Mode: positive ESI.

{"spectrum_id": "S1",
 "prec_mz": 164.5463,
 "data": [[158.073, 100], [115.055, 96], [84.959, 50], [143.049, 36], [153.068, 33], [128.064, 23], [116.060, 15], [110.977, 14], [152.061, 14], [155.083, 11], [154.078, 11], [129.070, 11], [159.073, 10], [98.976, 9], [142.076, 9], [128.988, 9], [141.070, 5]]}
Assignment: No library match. No formula scored well. Eluted at 303 s.

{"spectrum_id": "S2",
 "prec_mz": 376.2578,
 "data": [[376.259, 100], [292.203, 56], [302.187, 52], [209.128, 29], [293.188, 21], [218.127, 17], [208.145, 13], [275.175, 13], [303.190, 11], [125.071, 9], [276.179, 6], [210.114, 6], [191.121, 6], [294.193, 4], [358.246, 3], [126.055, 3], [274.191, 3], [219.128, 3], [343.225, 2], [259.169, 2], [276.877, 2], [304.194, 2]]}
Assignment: Likely CC(C)(C)C(=O)Nc1cc(NC(=O)C(C)(C)C)cc(NC(=O)C(C)(C)C)c1 (C21H33N3O3, [M+H]+). Estimated probability 0.70. Eluted at 334 s.
Candidates for C21H33N3O3 [M+H]+, with the chance of each: 0.70 CC(C)(C)C(=O)Nc1cc(NC(=O)C(C)(C)C)cc(NC(=O)C(C)(C)C)c1; 0.30 other
Assigned peaks: 376.259 precursor; 302.187 C17H24N3O2+ loss of C4H10O; 293.188 C16H25N2O3+ loss of C5H9N; 292.203 C16H26N3O2+ from *Nc1cc(NC(=O)C(C)(C)C)cc(NC(=O)C(C)(C)C)c1; 275.175 C16H23N2O2+ from *c1cc(NC(=O)C(C)(C)C)cc(NC(=O)C(C)(C)C)c1; 210.114 C11H16NO3+ loss of C10H18N2; 208.145 C11H18N3O+ loss of C10H16O2; 126.055 C6H8NO2+; 125.071 C6H9N2O+

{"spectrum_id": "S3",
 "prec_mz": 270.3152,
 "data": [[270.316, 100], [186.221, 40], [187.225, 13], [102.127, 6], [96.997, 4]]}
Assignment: Ion formula probably C18H40N+. Eluted at 368 s.

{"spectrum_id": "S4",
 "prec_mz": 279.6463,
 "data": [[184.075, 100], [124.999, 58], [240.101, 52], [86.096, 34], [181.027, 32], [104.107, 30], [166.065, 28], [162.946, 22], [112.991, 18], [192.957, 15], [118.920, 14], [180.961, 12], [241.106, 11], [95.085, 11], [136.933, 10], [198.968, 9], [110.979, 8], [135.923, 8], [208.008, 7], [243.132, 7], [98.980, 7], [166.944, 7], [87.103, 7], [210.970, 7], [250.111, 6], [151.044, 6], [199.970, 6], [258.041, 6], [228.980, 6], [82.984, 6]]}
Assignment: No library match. No formula scored well. Eluted at 371 s.

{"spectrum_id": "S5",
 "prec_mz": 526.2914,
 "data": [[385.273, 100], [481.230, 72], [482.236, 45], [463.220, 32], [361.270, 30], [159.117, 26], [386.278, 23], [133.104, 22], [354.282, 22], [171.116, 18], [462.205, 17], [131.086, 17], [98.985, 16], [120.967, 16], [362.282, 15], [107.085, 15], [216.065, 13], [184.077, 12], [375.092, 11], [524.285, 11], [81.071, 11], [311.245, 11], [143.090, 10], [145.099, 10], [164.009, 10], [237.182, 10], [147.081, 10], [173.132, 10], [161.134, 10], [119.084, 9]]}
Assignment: Ion formula probably C27H45NO7P+. Eluted at 374 s.

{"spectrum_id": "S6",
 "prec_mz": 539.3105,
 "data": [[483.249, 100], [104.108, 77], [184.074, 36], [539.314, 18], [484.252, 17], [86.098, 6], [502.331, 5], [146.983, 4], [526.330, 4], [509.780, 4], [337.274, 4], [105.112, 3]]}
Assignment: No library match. Ranked ion formulas (unconfirmed): C31H43N2O6+ (56% of fragment height). Fragments with one fitting formula: 104.108 C5H14NO+, 86.098 C5H12N+. Eluted at 377 s.

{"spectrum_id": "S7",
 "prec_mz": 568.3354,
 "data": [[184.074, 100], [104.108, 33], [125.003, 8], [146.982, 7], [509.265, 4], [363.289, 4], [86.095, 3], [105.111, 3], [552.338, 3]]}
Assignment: Likely the lipid LPC 22:6 (C30H50NO7P, [M+H]+). Estimated probability 0.82. Eluted at 385 s.
Assigned peaks: 104.108 C5H14NO+

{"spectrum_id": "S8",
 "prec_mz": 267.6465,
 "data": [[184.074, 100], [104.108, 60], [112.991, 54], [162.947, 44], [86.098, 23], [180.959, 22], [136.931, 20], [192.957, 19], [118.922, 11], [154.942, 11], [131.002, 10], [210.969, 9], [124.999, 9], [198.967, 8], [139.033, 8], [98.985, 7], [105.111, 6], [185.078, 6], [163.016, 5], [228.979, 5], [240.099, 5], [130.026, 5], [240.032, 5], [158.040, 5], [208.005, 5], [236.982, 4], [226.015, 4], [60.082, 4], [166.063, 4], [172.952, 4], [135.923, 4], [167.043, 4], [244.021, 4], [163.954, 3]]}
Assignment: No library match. No formula scored well. Eluted at 388 s.

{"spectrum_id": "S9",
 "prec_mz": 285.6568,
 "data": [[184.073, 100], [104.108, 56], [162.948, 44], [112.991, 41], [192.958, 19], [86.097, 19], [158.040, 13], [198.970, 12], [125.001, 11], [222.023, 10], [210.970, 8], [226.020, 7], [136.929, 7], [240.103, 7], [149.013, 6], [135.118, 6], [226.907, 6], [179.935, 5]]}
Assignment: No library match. No formula scored well. Eluted at 390 s.

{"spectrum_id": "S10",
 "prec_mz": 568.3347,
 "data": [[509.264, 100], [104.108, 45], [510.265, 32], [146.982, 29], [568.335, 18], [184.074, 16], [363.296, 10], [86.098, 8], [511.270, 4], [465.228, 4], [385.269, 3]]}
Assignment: Ion C28H52NNaO7P+, likely [M+Na]+ of C28H52NO7P; structure open. Likely class: Glycerophospholipids. Estimated probability 0.77. Eluted at 391 s.
Assigned peaks: 568.335 precursor; 509.264 C25H43NaO7P+ loss of C3H9N; 146.982 C2H5NaO4P+; 104.108 C5H14NO+; 86.098 C5H12N+

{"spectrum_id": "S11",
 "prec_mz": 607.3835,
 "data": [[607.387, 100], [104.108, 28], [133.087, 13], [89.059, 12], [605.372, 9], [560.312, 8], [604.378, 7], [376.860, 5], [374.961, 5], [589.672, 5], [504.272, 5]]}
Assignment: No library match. No formula scored well. Fragments with one fitting formula: 133.087 C6H13O3+, 104.108 C5H14NO+, 89.059 C4H9O2+. Eluted at 392 s.

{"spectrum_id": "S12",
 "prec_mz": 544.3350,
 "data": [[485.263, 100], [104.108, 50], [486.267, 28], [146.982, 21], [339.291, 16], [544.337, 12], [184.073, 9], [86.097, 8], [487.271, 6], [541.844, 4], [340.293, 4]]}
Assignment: Composition C26H52NNaO7P+; not identified further. Eluted at 399 s.

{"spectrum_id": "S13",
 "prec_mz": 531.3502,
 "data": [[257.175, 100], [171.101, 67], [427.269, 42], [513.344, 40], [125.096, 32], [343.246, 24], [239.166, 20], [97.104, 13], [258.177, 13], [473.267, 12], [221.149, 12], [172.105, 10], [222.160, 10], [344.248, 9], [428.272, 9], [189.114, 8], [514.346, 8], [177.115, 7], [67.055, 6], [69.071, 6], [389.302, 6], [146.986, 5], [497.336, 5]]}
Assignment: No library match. No formula scored well. Losses from the precursor: H2O to 513.344. Fragments with one fitting formula: 67.055 C5H7+. Eluted at 402 s.

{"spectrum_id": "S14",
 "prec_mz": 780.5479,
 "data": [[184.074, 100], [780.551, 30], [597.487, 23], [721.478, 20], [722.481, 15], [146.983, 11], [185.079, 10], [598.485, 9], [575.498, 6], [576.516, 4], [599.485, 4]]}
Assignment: Ion formula probably C42H80NNaO8P+. Estimated probability 0.62. Eluted at 416 s.
Assigned peaks: 780.551 precursor; 721.478 C39H71NaO8P+ loss of C3H9N; 146.983 C2H5NaO4P+

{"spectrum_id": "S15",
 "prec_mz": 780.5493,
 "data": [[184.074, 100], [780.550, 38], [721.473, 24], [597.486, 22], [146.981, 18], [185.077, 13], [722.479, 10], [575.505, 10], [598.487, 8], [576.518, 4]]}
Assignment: Ion formula probably C42H80NNaO8P+. Estimated probability 0.62. Eluted at 418 s.

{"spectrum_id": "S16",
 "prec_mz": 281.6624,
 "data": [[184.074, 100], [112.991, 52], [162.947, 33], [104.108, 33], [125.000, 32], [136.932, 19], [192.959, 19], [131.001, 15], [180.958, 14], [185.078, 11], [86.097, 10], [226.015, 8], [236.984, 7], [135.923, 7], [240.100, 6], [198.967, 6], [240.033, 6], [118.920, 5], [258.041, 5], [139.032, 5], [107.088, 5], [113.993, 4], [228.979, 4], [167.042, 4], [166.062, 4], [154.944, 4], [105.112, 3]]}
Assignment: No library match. No formula scored well. Eluted at 426 s.

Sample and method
Species: Homo sapiens
Instrument: maXis
Run details: material: blood serum; clinical group: inflammatory bowel disease
Dataset: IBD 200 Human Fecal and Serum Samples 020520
Keywords: human, fecal, IBD
MassIVE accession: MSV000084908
